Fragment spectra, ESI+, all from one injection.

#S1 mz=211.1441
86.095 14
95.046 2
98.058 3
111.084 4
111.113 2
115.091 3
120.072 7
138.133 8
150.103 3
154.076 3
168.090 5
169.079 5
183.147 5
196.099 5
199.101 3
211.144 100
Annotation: Likely formula C11H18N2O2 ([M+H]+, ion C11H19N2O2+). Elutes at 510 s.

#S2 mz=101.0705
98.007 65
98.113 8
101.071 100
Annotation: Ion formula probably C4H9N2O+. Elutes at 514 s.

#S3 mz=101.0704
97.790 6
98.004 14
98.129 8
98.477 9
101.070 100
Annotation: Ion formula probably C4H9N2O+. A better scan would help confirm this. Elutes at 517 s.

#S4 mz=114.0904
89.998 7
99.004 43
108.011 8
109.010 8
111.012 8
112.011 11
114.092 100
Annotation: Ion formula probably C6H12NO+. Elutes at 518 s.

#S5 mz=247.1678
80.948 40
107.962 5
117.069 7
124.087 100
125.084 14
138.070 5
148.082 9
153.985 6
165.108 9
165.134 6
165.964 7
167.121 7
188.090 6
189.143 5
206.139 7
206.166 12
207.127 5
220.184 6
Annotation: Ion formula probably C12H19N6+. A better scan would help confirm this. Estimated probability 0.89. Elutes at 527 s.
Annotated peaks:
- 124.087 = C6H10N3+ (loss of C6H9N3)
- 206.139 = C10H16N5+ (loss of C2H3N)

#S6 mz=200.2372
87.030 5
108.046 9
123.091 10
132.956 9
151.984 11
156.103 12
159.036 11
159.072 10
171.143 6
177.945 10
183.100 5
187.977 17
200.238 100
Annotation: Ion formula probably C13H30N+. A better scan would help confirm this. Elutes at 528 s.

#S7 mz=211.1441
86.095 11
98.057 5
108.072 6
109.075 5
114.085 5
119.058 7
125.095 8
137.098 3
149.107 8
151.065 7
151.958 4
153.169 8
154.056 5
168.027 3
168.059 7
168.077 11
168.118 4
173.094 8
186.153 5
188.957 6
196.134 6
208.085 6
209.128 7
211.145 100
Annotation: Ion formula C11H19N2O2+; adduct and structure open. A better scan would help confirm this. Elutes at 531 s.

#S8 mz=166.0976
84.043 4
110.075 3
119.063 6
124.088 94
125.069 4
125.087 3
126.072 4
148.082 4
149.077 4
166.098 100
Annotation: Likely formula C8H11N3O ([M+H]+, ion C8H12N3O+). Elutes at 534 s.

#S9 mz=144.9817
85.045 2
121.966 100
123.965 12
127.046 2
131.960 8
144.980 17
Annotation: Likely inorganic or metal-containing ion. Estimated probability 0.80. Elutes at 537 s.

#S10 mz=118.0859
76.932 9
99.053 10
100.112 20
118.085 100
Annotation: Ion formula probably C5H12NO2+. A better scan would help confirm this. Elutes at 541 s.

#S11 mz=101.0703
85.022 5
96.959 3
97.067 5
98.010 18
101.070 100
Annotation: Ion formula probably C4H9N2O+. A better scan would help confirm this. Elutes at 543 s.

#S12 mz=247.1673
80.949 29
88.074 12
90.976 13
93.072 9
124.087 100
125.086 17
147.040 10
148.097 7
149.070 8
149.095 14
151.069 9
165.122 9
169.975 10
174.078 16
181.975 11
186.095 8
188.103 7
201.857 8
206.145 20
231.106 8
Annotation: Ion formula probably C11H23N2O4+. A better scan would help confirm this. Estimated probability 0.77. Elutes at 561 s.
Annotated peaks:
- 88.074 = C4H10NO+ (loss of C7H13NO3)
- 147.040 = C4H7N2O4+ (loss of C7H16)
- 148.097 = C6H14NO3+ (loss of C5H9NO)
- 149.070 = C8H9N2O+ (loss of C3H14O3)
- 149.095 = C10H13O+ (loss of CH10N2O3)
- 151.069 = C4H11N2O4+ (loss of C7H12)
- 165.122 = C6H17N2O3+ (loss of C5H6O)

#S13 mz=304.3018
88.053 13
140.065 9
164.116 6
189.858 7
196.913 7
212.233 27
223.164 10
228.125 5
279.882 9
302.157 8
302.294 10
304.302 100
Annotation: Ion formula C21H38N+; adduct and structure open. A better scan would help confirm this. Elutes at 567 s.

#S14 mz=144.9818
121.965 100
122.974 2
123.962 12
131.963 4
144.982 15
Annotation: Likely inorganic or metal-containing ion. Estimated probability 0.80. Elutes at 570 s.

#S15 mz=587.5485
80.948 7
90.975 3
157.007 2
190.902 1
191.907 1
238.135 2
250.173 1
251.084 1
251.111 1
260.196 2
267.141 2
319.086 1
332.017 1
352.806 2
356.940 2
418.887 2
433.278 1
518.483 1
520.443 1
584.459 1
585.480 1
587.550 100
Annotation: Ion formula C36H72N2NaO2+; adduct and structure open. Another ion of the same compound would help confirm this. Elutes at 571 s.

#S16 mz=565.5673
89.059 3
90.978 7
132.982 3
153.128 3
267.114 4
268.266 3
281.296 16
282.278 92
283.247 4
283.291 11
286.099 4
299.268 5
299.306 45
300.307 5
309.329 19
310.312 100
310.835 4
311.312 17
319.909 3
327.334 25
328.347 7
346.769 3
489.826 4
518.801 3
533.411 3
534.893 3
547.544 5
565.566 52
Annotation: [M+H]+ of C36H72N2O2; probably N-[2-(hexadecanoylamino)ethyl]octadecanamide, CCCCCCCCCCCCCCCCCC(=O)NCCNC(=O)CCCCCCCCCCCCCCC or a near isomer. Estimated probability 0.71. Elutes at 571 s.
Annotated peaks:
- 281.296 = C18H37N2+
- 282.278 = C18H36NO+
- 299.268 = C17H35N2O2+
- 299.306 = C18H39N2O+
- 309.329 = C20H41N2+
- 310.312 = C20H40NO+
- 327.334 = C20H43N2O+
- 565.566 = precursor
Candidates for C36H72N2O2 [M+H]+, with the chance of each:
- N-[2-(hexadecanoylamino)ethyl]octadecanamide, CCCCCCCCCCCCCCCCCC(=O)NCCNC(=O)CCCCCCCCCCCCCCC, p=71%
- other, p=29%

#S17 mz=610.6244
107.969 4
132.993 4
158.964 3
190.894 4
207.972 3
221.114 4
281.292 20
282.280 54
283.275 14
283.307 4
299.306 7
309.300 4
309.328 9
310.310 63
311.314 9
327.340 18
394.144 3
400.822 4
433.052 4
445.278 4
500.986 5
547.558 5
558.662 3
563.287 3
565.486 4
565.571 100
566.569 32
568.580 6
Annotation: Ion formula probably C38H80N3O2+. Another ion of the same compound would help confirm this. Estimated probability 0.83. Elutes at 574 s.
Annotated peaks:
- 281.292 = C18H37N2+
- 282.280 = C18H36NO+
- 283.275 = C17H35N2O+
- 299.306 = C18H39N2O+
- 309.328 = C20H41N2+
- 310.310 = C20H40NO+
- 547.558 = C36H71N2O+ (loss of C2H9NO)
- 565.571 = C36H73N2O2+ (loss of C2H7N)
- 568.580 = C35H74N3O2+ (loss of C3H6)

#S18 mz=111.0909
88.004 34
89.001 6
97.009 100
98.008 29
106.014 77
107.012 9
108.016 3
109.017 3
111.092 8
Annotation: Ion formula probably C6H11N2+. A better scan would help confirm this. Some main peaks are unassigned, so the spectrum may be mixed. Elutes at 578 s.

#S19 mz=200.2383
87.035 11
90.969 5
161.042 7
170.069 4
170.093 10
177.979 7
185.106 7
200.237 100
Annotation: Ion formula probably C13H30N+. A better scan would help confirm this. Elutes at 584 s.

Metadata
Instrument: maXis 4G
Run type: blank
Study: AMG Bloom Attack
